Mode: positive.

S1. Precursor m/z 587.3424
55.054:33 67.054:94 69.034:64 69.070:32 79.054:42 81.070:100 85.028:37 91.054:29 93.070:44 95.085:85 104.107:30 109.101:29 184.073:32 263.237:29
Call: Losses from the precursor: C12H20O10 to 263.237. Low-mass fragments fit 109.101 C8H13+, 104.107 C5H14NO+, 95.085 C7H11+, 93.070 C7H9+, 91.054 C7H7+, 85.028 C4H5O2+, 81.070 C6H9+, 79.054 C6H7+, 69.070 C5H9+, 69.034 C4H5O+, 67.054 C5H7+, 55.054 C4H7+. Commonly read as 104.107 (choline), 91.054 (benzyl or tropylium), though other structures fit. CE 27.5.

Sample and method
Species named by the depositors: Glycine max
Instrument: Q Exactive
Dataset: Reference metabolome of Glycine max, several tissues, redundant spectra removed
